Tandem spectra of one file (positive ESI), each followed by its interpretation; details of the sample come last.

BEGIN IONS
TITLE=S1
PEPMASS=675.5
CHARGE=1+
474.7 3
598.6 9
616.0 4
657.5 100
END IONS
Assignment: Reads as inorganic or metal-containing ion. Elutes at 98.9 min. CE 35.

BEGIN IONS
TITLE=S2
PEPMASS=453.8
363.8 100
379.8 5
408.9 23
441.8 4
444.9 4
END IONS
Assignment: Reads as inorganic or metal-containing ion. Elutes at 105.5 min. CE 35.

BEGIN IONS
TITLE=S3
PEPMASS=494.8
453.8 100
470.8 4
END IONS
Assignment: Reads as inorganic or metal-containing ion. Elutes at 105.2 min. CE 35.

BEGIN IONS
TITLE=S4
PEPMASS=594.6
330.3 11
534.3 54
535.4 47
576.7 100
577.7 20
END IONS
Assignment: Reads as inorganic or metal-containing ion. This scan alone may not settle the call. Elutes at 104.9 min. CE 35.

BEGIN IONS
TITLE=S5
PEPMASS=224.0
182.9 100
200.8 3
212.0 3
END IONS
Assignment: Reads as inorganic or metal-containing ion. Elutes at 105.2 min. CE 35.

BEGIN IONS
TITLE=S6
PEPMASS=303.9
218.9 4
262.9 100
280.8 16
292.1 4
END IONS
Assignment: Reads as inorganic or metal-containing ion. Elutes at 105.4 min. CE 35.

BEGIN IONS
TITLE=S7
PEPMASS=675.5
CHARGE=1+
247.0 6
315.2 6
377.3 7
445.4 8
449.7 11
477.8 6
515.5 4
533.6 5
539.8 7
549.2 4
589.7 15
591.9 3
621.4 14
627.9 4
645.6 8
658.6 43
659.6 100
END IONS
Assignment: Reads as inorganic or metal-containing ion. Elutes at 99.9 min. CE 35.

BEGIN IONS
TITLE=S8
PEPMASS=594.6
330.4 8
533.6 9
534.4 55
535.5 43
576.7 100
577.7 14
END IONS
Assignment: Reads as inorganic or metal-containing ion. This scan alone may not settle the call. Elutes at 104.9 min. CE 35.

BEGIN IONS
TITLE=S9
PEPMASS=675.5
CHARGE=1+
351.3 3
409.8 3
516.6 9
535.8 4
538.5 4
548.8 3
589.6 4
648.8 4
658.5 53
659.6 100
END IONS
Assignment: Reads as inorganic or metal-containing ion. Elutes at 99.5 min. CE 35.

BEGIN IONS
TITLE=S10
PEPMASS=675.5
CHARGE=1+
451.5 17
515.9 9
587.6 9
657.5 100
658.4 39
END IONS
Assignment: Reads as inorganic or metal-containing ion. Elutes at 98.4 min. CE 35.

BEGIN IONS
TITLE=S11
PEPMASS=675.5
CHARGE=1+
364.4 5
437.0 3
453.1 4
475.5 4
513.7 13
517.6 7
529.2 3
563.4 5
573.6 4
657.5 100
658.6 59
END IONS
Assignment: Reads as inorganic or metal-containing ion. Elutes at 98.9 min. CE 35.

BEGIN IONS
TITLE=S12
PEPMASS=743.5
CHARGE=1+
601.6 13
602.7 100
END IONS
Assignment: Tentative composition C41H77NO8P+. The selected precursor is its M+1 isotope peak. Elutes at 102.9 min. CE 35.

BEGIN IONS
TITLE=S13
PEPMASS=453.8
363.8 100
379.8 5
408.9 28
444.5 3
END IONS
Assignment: Reads as inorganic or metal-containing ion. Elutes at 105.4 min. CE 35.

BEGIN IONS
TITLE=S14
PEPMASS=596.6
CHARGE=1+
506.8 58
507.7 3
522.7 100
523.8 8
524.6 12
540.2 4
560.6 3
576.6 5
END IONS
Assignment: Reads as inorganic or metal-containing ion. Elutes at 105.5 min. CE 35.

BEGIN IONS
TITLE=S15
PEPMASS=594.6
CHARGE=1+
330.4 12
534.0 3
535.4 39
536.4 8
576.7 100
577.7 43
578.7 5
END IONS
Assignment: Reads as inorganic or metal-containing ion. Elutes at 105.0 min. CE 35.

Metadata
Listed for the study as a whole: food metagenome, blank sample
Mass spectrometer: LTQ-FT (Thermo Fisher Scientific)
Run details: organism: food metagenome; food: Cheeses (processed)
Data set: Untargeted metabolome analysis of foods using LC-MS (1)
Repository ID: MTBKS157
